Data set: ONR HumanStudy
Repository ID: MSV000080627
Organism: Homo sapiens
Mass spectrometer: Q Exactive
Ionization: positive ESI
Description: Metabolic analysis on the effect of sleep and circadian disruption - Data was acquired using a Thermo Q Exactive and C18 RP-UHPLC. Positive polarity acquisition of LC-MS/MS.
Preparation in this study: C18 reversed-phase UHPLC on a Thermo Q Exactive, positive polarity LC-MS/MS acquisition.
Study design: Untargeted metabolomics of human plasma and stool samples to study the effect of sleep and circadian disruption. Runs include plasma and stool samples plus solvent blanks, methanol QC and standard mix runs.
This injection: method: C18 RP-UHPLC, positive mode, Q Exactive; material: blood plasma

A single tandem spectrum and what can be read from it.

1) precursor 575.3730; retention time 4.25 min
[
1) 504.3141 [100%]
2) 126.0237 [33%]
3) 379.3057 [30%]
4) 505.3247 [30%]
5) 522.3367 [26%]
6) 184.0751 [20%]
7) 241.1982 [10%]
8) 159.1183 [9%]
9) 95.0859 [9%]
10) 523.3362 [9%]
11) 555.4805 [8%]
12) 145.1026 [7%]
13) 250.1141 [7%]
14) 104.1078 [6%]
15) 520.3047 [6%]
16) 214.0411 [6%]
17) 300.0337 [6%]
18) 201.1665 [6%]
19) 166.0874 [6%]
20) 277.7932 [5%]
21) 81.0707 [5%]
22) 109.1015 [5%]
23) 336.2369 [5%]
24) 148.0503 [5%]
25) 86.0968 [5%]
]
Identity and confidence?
Ion formula probably C29H55N2O7S+. Another ion of the same compound would help confirm this.
Peak assignments: m/z 81.0707 C6H9+; m/z 86.0968 C5H12N+; m/z 95.0859 C7H11+; m/z 104.1078 C5H14NO+; m/z 109.1015 C8H13+; m/z 126.0237 C5H6N2S+•; m/z 184.0751 C12H10NO+; m/z 201.1665 C12H25S+; m/z 241.1982 C15H29S+; m/z 379.3057 C20H43O6+ loss of C9H12N2OS; m/z 504.3141 C29H46NO4S+ loss of H9NO3; m/z 505.3247 C29H47NO4S+•
